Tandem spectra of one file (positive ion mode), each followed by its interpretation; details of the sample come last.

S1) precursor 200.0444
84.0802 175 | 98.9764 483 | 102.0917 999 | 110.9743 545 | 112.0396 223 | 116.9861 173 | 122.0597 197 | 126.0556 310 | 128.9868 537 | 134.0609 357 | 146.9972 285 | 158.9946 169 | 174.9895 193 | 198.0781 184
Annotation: Reads as calcium adduct ion (CaC3H14NO6+). Confidence 0.64. RT = 21 s

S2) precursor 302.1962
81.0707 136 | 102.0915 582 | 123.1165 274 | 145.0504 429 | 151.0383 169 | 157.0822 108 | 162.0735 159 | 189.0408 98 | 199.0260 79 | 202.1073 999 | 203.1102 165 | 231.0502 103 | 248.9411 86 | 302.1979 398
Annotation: Ion formula probably C15H28NO5+. Confidence 0.61. RT = 36 s.
Assigned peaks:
302.1979 C15H28NO5+ precursor
202.1073 C9H16NO4+
151.0383 C8H7O3+
145.0504 C6H9O4+
123.1165 C9H15+
102.0915 C5H12NO+
81.0707 C6H9+

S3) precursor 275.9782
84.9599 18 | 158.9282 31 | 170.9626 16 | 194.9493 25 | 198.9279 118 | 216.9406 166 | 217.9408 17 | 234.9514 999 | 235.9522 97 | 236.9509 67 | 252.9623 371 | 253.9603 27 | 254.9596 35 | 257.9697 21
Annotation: Reads as inorganic or metal-containing ion. Confidence 0.80. RT = 10 s

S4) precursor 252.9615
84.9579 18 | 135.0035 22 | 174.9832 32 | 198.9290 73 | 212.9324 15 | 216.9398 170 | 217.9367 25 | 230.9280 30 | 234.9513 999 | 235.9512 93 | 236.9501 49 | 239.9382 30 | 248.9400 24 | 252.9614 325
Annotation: Reads as inorganic or metal-containing ion. Confidence 0.80. RT = 3 s

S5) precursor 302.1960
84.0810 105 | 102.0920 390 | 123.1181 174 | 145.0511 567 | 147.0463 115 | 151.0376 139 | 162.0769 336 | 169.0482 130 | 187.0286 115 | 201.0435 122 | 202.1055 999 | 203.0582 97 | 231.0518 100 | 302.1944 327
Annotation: C15H28NO5+; most likely C15H27NO5 as [M+H]+. No structure assigned. A better scan would help confirm this. Confidence 0.78. RT = 34 s.
Candidates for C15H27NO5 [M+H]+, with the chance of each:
0.42 CC1(C)CC(O)CC(C)(C)N1CCOC(=O)CCC(=O)O
0.58 other
Assigned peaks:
302.1944 C15H28NO5+ precursor
202.1055 C9H16NO4+
162.0769 C6H12NO4+
151.0376 C8H7O3+
145.0511 C6H9O4+
123.1181 C9H15+
102.0920 C5H12NO+
84.0810 C5H10N+

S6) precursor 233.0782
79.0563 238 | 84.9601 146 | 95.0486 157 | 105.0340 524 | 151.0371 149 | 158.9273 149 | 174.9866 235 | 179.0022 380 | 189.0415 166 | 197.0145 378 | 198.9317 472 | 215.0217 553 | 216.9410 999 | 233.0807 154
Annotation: Composition C11H14NaO4+; not identified further. Another ion of the same compound would help confirm this. Some main peaks are unassigned, so the spectrum may be mixed. RT = 106 s

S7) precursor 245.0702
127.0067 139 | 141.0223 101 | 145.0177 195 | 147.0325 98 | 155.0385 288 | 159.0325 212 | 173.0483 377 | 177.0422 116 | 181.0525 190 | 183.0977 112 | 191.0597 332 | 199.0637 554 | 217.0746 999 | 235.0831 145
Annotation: Reads as metal adduct ion. A better scan would help confirm this. Confidence 0.83. RT = 54 s

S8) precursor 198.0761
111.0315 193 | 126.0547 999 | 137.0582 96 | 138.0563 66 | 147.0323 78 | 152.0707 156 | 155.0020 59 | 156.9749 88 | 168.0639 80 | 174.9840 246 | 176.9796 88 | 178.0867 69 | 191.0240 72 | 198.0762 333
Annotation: C9H12NO4+; most likely C9H11NO4 as [M+H]+. No structure assigned. Confidence 0.83. RT = 26 s.
Assigned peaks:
198.0762 C9H12NO4+ precursor
168.0639 C8H10NO3+ (CH2O lost)
152.0707 C8H10NO2+ (CH2O2 lost)
138.0563 C7H8NO2+ (C2H4O2 lost)
137.0582 C8H9O2+ (CH3NO2 lost)
126.0547 C6H8NO2+ (C3H4O2 lost)

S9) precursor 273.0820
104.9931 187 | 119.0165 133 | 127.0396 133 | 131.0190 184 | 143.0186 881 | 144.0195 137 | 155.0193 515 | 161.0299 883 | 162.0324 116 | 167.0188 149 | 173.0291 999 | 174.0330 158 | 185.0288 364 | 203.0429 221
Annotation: Unassigned. RT = 16 s

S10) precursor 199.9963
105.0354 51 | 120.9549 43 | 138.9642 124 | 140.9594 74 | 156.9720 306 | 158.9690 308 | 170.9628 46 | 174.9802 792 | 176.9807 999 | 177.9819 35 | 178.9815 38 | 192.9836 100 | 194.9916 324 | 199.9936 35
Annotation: Reads as inorganic or metal-containing ion. Confidence 0.80. RT = 5 s

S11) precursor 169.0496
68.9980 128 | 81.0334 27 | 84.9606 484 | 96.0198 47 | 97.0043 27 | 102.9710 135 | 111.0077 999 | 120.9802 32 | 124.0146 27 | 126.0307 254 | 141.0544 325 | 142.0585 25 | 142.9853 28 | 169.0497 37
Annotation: Tentatively 2,6-Dimethoxyquinone, COC1=CC(=O)C=C(OC)C1=O (C8H8O4, [M+H]+). Likely class: Organooxygen compounds. Confidence 0.59. RT = 102 s.
Candidates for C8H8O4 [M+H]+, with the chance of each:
0.59 2,6-Dimethoxyquinone, COC1=CC(=O)C=C(OC)C1=O
0.14 2,5-Dimethoxy-1,4-benzoquinone, COC1=CC(=O)C(OC)=CC1=O
0.05 4,5-dimethoxycyclohexa-3,5-diene-1,2-dione, COC1=CC(=O)C(=O)C=C1OC
0.04 3,5-dimethoxycyclohexa-3,5-diene-1,2-dione, COC1=CC(=O)C(=O)C(OC)=C1
0.18 other
Assigned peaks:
169.0497 C8H9O4+ precursor
141.0544 C7H9O3+ (CO lost)
111.0077 C5H3O3+ (C3H6O lost)
68.9980 C3HO2+

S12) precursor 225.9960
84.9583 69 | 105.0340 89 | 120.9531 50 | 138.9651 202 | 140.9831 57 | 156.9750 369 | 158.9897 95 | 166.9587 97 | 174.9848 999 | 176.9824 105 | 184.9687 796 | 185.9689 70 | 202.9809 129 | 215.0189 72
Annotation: Reads as inorganic or metal-containing ion. Confidence 0.80. RT = 11 s

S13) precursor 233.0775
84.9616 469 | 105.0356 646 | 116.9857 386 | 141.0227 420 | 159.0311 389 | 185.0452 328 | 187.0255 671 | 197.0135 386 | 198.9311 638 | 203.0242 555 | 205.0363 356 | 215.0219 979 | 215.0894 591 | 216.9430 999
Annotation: Composition C11H14NaO4+; not identified further. Another ion of the same compound would help confirm this. Some main peaks are unassigned, so the spectrum may be mixed. RT = 44 s

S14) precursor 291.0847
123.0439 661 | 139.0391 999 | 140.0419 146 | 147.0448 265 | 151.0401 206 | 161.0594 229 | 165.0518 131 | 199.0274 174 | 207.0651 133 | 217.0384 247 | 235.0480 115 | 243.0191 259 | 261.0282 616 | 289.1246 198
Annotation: Tentatively epicatechin, Oc1cc(O)c2c(c1)OC(c1ccc(O)c(O)c1)C(O)C2 or a related isomer (C15H14O6, [M+H]+). Confidence 0.56. RT = 108 s.
Candidates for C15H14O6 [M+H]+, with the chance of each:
0.35 epicatechin, Oc1cc(O)c2c(c1)OC(c1ccc(O)c(O)c1)C(O)C2
0.06 3`,4,4`,5,7-Pentahydroxyflavan, Oc1cc(O)c2c(c1)OC(c1ccc(O)c(O)c1)CC2O
0.59 other
Assigned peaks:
207.0651 C11H11O4+ (C4H4O2 lost)
161.0594 C10H9O2+
151.0401 C8H7O3+
147.0448 C9H7O2+
139.0391 C7H7O3+
123.0439 C7H7O2+

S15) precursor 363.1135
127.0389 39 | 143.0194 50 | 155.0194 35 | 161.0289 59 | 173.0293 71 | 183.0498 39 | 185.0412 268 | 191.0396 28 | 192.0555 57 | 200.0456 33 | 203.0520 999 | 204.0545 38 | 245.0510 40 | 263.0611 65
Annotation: Candidate ion formulas, none certain: C16H19N4O4S+ (100% of fragment height). RT = 17 s

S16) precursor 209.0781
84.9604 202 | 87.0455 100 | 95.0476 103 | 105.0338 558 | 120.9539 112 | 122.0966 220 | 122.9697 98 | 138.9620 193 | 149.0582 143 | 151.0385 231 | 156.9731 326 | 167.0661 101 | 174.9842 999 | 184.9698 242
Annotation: Losses from the precursor: C2H2O to 167.0661, C2H4O2 to 149.0582. Low-mass fragments fit 87.0455 C4H7O2+. RT = 52 s

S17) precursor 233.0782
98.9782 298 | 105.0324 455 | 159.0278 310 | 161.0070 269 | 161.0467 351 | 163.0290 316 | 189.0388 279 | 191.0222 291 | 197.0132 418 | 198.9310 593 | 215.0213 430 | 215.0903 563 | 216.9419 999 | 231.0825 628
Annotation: Ion formula probably C11H14NaO4+. Another ion of the same compound would help confirm this. Some main peaks are unassigned, so the spectrum may be mixed. RT = 32 s

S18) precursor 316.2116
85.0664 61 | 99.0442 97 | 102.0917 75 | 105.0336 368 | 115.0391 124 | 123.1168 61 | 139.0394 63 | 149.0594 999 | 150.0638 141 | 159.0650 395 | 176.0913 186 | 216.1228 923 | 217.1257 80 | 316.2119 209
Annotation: Tentatively COC(=O)CCC(=O)OCCN1C(C)(C)CC(O)CC1(C)C or a related isomer (C16H29NO5, [M+H]+). Confidence 0.52. RT = 91 s.
Candidates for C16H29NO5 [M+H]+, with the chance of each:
0.41 COC(=O)CCC(=O)OCCN1C(C)(C)CC(O)CC1(C)C
0.07 C=C(CC(=O)OC)OOCCN1C(C)(C)CC(O)CC1(C)C
0.05 COC(=O)CCC(=O)OCCN1C(C)(C)CCC(O)C1(C)C
0.47 other
Assigned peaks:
316.2119 C16H30NO5+ precursor
216.1228 C10H18NO4+
176.0913 C7H14NO4+
159.0650 C7H11O4+
149.0594 C9H9O2+
139.0394 C7H7O3+
123.1168 C9H15+
115.0391 C5H7O3+
105.0336 C7H5O+
102.0917 C5H12NO+
99.0442 C5H7O2+
85.0664 C5H9O+

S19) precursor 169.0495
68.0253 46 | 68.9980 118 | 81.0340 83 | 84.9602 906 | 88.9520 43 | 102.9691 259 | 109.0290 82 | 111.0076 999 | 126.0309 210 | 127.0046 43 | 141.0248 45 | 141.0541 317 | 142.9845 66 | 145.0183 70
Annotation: Tentatively 2,6-Dimethoxyquinone, COC1=CC(=O)C=C(OC)C1=O (C8H8O4, [M+H]+). Likely class: Organooxygen compounds. Confidence 0.52. RT = 94 s.
Candidates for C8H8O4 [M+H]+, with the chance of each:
0.52 2,6-Dimethoxyquinone, COC1=CC(=O)C=C(OC)C1=O
0.14 2,5-Dimethoxy-1,4-benzoquinone, COC1=CC(=O)C(OC)=CC1=O
0.06 3,5-dimethoxycyclohexa-3,5-diene-1,2-dione, COC1=CC(=O)C(=O)C(OC)=C1
0.05 4,5-dimethoxycyclohexa-3,5-diene-1,2-dione, COC1=CC(=O)C(=O)C=C1OC
0.03 2,3-Dimethoxy-1,4-benzoquinone, COC1=C(OC)C(=O)C=CC1=O
0.20 other
Assigned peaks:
141.0541 C7H9O3+ (CO lost)
127.0046 C5H3O4+ (C3H6 lost)
111.0076 C5H3O3+ (C3H6O lost)
109.0290 C6H5O2+ (C2H4O2 lost)
81.0340 C5H5O+ (C3H4O3 lost)
68.9980 C3HO2+

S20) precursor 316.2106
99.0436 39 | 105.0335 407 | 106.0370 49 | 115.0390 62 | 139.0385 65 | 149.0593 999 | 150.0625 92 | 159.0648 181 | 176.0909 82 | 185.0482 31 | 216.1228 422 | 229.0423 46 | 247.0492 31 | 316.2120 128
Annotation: Tentatively COC(=O)CCC(=O)OCCN1C(C)(C)CC(O)CC1(C)C or a related isomer (C16H29NO5, [M+H]+). Confidence 0.52. RT = 78 s.
Candidates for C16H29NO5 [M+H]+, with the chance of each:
0.41 COC(=O)CCC(=O)OCCN1C(C)(C)CC(O)CC1(C)C
0.07 C=C(CC(=O)OC)OOCCN1C(C)(C)CC(O)CC1(C)C
0.05 COC(=O)CCC(=O)OCCN1C(C)(C)CCC(O)C1(C)C
0.47 other
Assigned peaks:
316.2120 C16H30NO5+ precursor
216.1228 C10H18NO4+
176.0909 C7H14NO4+
159.0648 C7H11O4+
149.0593 C9H9O2+
139.0385 C7H7O3+
115.0390 C5H7O3+
105.0335 C7H5O+

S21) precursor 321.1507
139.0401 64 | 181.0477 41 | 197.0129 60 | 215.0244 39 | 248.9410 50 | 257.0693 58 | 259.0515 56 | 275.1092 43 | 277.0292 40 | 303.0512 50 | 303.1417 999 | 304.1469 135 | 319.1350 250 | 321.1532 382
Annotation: Candidate ion formulas, none certain: C21H21O3+ (47% of fragment height); C18H25O3S+ (47% of fragment height). If right, neutral C21H20O3, [M+H]+. Under C21H21O3+: assigned ions: 303.1417 C21H19O2+, 275.1092 C19H15O2+, 139.0401 C7H7O3+. Losses from the precursor: H2O to 303.1417. RT = 101 s

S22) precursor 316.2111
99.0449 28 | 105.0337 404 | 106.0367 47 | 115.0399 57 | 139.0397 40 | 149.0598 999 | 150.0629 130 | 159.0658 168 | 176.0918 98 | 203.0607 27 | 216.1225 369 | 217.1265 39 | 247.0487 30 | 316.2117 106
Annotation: Tentatively COC(=O)CCC(=O)OCCN1C(C)(C)CC(O)CC1(C)C or a related isomer (C16H29NO5, [M+H]+). Confidence 0.52. RT = 80 s.
Candidates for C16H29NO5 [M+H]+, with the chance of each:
0.41 COC(=O)CCC(=O)OCCN1C(C)(C)CC(O)CC1(C)C
0.07 C=C(CC(=O)OC)OOCCN1C(C)(C)CC(O)CC1(C)C
0.05 COC(=O)CCC(=O)OCCN1C(C)(C)CCC(O)C1(C)C
0.47 other
Assigned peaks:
316.2117 C16H30NO5+ precursor
216.1225 C10H18NO4+
176.0918 C7H14NO4+
159.0658 C7H11O4+
149.0598 C9H9O2+
139.0397 C7H7O3+
115.0399 C5H7O3+
105.0337 C7H5O+

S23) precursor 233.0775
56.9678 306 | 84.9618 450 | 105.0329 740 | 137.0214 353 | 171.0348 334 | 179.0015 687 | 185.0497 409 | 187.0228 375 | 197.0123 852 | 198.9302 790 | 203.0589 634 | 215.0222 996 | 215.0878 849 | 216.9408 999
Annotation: Ion formula probably C11H14NaO4+. Another ion of the same compound would help confirm this. Some main peaks are unassigned, so the spectrum may be mixed. RT = 42 s

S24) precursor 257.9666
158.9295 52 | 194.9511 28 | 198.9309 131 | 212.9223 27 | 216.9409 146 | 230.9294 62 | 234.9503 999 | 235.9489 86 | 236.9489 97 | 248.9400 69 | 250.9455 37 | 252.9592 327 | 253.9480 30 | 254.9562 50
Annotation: Reads as inorganic or metal-containing ion. Confidence 0.80. RT = 1 s

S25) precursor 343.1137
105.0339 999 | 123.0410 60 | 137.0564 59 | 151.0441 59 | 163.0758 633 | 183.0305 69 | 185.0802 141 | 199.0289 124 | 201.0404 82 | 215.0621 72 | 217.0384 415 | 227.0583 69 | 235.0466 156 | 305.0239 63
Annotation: Candidate ion formulas, none certain: C14H19N2O8+ (90% of fragment height). RT = 120 s

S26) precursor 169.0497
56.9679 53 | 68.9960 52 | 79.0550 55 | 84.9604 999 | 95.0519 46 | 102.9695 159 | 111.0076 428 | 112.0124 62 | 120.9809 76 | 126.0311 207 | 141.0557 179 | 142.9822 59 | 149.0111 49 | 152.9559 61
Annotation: Composition C8H9O4+; not identified further. Some main peaks are unassigned, so the spectrum may be mixed. RT = 93 s

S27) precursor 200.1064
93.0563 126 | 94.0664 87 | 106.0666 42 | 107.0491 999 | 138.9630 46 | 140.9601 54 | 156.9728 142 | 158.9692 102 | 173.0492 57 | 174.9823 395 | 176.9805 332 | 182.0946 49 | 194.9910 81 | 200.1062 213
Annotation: C13H14NO+; most likely C13H13NO as [M+H]+. No structure assigned. Confidence 0.81. RT = 62 s.
Candidates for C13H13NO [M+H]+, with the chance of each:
0.15 4-(2-pyridin-2-ylethyl)phenol, Oc1ccc(CCc2ccccn2)cc1
0.85 other
Assigned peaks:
200.1062 C13H14NO+ precursor
107.0491 C7H7O+ (C6H7N lost)
106.0666 C7H8N+ (C6H6O lost)
94.0664 C6H8N+

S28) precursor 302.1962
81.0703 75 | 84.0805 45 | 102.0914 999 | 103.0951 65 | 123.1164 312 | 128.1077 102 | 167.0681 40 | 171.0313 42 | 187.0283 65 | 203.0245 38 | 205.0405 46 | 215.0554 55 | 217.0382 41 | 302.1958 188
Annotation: Tentatively CC1(C)CC(OC(=O)CCC(=O)O)CC(C)(C)N1CCO (C15H27NO5, [M+H]+). Confidence 0.61. RT = 47 s.
Candidates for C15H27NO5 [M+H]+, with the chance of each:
0.61 CC1(C)CC(OC(=O)CCC(=O)O)CC(C)(C)N1CCO
0.05 CC1(C)CC(O)CC(C)(C)N1CCOC(=O)CCC(=O)O
0.04 CCON1C(C)(C)CC(OC(=O)CCC(=O)O)CC1(C)C
0.03 CC(O)N1C(C)(C)CC(OC(=O)CCC(=O)O)CC1(C)C
0.27 other
Assigned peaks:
302.1958 C15H28NO5+ precursor
128.1077 C7H14NO+
123.1164 C9H15+
102.0914 C5H12NO+
84.0805 C5H10N+
81.0703 C6H9+

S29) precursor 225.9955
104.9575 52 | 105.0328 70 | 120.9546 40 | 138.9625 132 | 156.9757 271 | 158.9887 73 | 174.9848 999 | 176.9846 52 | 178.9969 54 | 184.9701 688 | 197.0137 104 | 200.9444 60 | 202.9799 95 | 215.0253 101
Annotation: Reads as inorganic or metal-containing ion. Confidence 0.80. RT = 13 s

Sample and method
Instrument: impact
Run type: blank
Method: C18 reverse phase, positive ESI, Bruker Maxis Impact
Dataset: SEED Grants - - Fecal
